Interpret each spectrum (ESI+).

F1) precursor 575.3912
strong (>30%): 185.1649 [C10H21N2O+] 199.1417 558.3734 575.3889 [C30H51N6O5+ (precursor)]
medium (5-30%): 72.0814 [C4H10N+] 119.0866 [C9H11+] 149.0275 171.1512 199.1539 [C9H19N4O+] 213.1633 [C16H21+] 247.1541 298.2129 [C15H28N3O3+] 312.2323 [C21H30NO+] 350.2375 [C14H32N5O5+] 360.2363 407.2969 453.3128 [C28H41N2O3+ (C2H10N4O2 lost)] 459.3004
weak (<5%): 86.0990 226.1002
-> Ion formula probably C30H51N6O5+. A better scan would help confirm this. Estimated probability 0.79. tR 4.8 min.

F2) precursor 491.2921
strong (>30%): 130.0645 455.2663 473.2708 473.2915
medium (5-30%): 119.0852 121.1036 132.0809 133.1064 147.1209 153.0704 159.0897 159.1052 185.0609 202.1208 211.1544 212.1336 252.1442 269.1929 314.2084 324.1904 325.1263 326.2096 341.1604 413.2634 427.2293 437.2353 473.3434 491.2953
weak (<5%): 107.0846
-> Composition C30H39N2O4+; not identified further. A better scan would help confirm this. tR 4.9 min.

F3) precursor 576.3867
strong (>30%): 576.3922 [C29H50N7O5+ (precursor)]
medium (5-30%): 166.0582 223.1608 251.1498 [C12H19N4O2+] 319.2066 [C12H27N6O4+] 364.2317 392.2354 435.3028 463.3027 [C23H39N6O4+ (C6H11NO lost)] 548.4077
weak (<5%): 86.1004 110.0712 [C5H8N3+] 178.1328 [C10H16N3+] 185.1635 234.1250 [C12H16N3O2+] 261.1376 [C18H17N2+] 305.1992 326.2516 [C11H32N7O4+] 332.1985 [C18H26N3O3+] 332.2140 346.2153 [C19H28N3O3+] 346.2298 350.2168 463.2870 530.2476 531.3768
-> Ion formula probably C29H50N7O5+. Estimated probability 0.58. tR 4.9 min.

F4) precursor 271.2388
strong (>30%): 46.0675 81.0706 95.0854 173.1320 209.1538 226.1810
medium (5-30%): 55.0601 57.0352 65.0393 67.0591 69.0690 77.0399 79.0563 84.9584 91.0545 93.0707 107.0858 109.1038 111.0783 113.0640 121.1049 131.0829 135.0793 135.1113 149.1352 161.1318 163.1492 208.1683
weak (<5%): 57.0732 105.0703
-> Neutral losses: C2H7N to 226.1810. Small ions: 163.1492 C12H19+, 107.0858 C8H11+, 95.0854 C7H11+, 93.0707 C7H9+, 81.0706 C6H9+, 69.0690 C5H9+, 65.0393 C5H5+. No confident formula. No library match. tR 4.8 min.

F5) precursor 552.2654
strong (>30%): 69.0346 [C4H5O+] 155.0691 [C8H11O3+] 173.0821 [C8H13O4+] 241.1052 259.1202 309.1066 431.1799 449.2119 499.2616 535.2404 [C24H39O13+ (NH3 lost)]
medium (5-30%): 67.0538 [C5H7+] 87.0458 137.0592 [C8H9O2+] 139.0779 147.1223 177.0534 [C10H9O3+] 203.0889 241.1155 254.1781 281.1116 309.1230 323.1226 327.1441 [C16H23O7+] 345.1471 345.1617 363.1707 449.1980
weak (<5%): 191.0985
-> Composition C24H42NO13+; not identified further. Likely class: Carboxylic acids and derivatives. A better scan would help confirm this. Estimated probability 0.97. tR 4.6 min.

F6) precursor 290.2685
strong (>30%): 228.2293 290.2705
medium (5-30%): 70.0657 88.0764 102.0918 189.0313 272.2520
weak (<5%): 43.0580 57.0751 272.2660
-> Composition C16H36NO3+; not identified further. A better scan would help confirm this. tR 4.8 min.

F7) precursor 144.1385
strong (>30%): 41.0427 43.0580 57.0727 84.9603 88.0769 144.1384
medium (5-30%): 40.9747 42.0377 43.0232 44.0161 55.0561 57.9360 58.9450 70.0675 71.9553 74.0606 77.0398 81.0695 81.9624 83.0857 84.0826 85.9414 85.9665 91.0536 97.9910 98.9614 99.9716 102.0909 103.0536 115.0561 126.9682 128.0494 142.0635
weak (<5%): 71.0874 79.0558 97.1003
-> Composition C8H18NO+; not identified further. Much of the strong signal is not assigned to this ion. tR 4.8 min.

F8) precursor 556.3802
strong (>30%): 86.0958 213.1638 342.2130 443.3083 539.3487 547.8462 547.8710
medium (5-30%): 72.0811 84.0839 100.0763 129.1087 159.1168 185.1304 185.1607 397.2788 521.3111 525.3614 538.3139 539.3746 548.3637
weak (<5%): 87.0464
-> Small ions: 159.1168 C12H15+, 86.0958 C5H12N+, 72.0811 C4H10N+. No confident formula. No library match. tR 4.7 min.

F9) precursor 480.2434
strong (>30%): 69.0352 155.0700 [C8H11O3+] 173.0832 259.1173 [C12H19O6+] 291.1411 377.1776
medium (5-30%): 87.0458 101.0587 [C5H9O2+] 105.0502 119.0688 167.0939 187.1001 205.1055 [C9H17O5+] 241.1112 273.1388 291.1547 311.0919 343.1071 345.1501 359.1704 [C17H27O8+ (C4H11NO3 lost)] 388.1818 [C14H30NO11+ (C7H8 lost)] 434.1636 445.3060 463.1975 463.2140 [C21H35O11+ (NH3 lost)]
weak (<5%): 59.0528 169.0875 [C9H13O3+] 202.0436 209.1500 445.2121
-> Composition C21H38NO11+; not identified further. Likely class: Carboxylic acids and derivatives. Estimated probability 0.99. tR 4.7 min.

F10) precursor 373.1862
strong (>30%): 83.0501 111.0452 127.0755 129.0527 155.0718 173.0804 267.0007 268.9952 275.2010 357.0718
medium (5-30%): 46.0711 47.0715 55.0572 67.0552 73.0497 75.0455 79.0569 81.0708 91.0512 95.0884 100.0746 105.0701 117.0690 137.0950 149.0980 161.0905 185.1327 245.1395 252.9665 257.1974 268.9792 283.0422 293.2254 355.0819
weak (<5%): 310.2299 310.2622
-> Composition C18H29O8+; not identified further. This ion alone may not settle the call. tR 4.8 min.

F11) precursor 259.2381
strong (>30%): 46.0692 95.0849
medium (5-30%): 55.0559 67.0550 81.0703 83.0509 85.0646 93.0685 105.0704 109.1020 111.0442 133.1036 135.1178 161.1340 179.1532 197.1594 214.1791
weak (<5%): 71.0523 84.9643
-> Neutral losses: C2H7N to 214.1791. Small ions: 81.0703 C6H9+. No confident formula. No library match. tR 4.6 min.

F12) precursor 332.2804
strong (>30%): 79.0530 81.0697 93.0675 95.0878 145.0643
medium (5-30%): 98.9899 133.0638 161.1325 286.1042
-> Composition C18H38NO4+; not identified further. A better scan would help confirm this. tR 4.9 min.

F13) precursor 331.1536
strong (>30%): 91.0538 [C7H7+] 105.0704 [C8H9+] 107.0487 [C7H7O+] 121.0645 [C8H9O+] 133.0655 [C9H9O+ (C10H14O4 lost)] 147.0801 [C10H11O+ (C9H12O4 lost)] 181.0877
medium (5-30%): 69.0713 79.0537 [C6H7+] 81.0689 [C6H9+] 93.0690 [C7H9+] 95.0856 [C7H11+] 98.9838 109.1064 115.0505 119.0849 [C9H11+] 145.0658 [C10H9O+ (C9H14O4 lost)] 145.1015 [C11H13+ (C8H10O5 lost)] 153.0492 163.0735 165.1257 217.0316 218.1974 248.9023 268.2377
weak (<5%): 131.0524 173.1330 [C13H17+ (C6H6O5 lost)]
-> Likely formula C19H22O5 ([M+H]+, ion C19H23O5+). Estimated probability 0.83. tR 4.8 min.

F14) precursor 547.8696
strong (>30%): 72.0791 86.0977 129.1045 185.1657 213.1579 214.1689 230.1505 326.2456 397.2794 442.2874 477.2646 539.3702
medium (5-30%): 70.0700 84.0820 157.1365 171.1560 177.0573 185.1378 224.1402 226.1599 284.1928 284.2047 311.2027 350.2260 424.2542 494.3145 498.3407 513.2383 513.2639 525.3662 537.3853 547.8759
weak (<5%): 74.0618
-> Small ions: 86.0977 C5H12N+, 84.0820 C5H10N+. No confident formula. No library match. tR 4.7 min.

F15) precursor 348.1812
strong (>30%): 105.0695 [C8H9+] 107.0488 [C7H7O+] 133.0640 [C9H9O+]
medium (5-30%): 91.0565 93.0703 [C7H9+] 121.0645 [C8H9O+] 131.0469 145.0667 147.0830 159.0765 163.0745 [C10H11O2+ (C9H15NO3 lost)] 181.0852 [C10H13O3+ (C9H13NO2 lost)] 195.0997 207.1010 [C12H15O3+ (C7H11NO2 lost)] 331.1602 348.1824 [C19H26NO5+ (precursor)]
weak (<5%): 77.0398 [C6H5+] 117.0696 [C9H9+] 269.0836
-> Likely formula C19H22O5 ([M+NH4]+, ion C19H26NO5+). Estimated probability 0.74. tR 4.8 min.
Structure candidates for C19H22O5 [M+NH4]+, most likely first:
  OCC(O)COc1ccc(Cc2ccc(OCC3CO3)cc2)cc1 0.18
  OCC(O)COc1ccccc1Cc1ccccc1OCC1CO1 0.06
  OCC(O)COc1ccccc1Cc1ccc(OCC2CO2)cc1 0.05
  not listed 0.71

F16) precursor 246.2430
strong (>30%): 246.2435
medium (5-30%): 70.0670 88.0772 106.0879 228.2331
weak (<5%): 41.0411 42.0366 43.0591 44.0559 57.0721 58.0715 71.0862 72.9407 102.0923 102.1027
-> Composition C14H32NO2+; not identified further. A better scan would help confirm this. tR 4.8 min.

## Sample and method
Mass spectrometer: TripleTOF 5600
Run type: pooled QC
Method: positive mode, TripleTOF 5600
Dataset: Nitrogen deposition soil samples
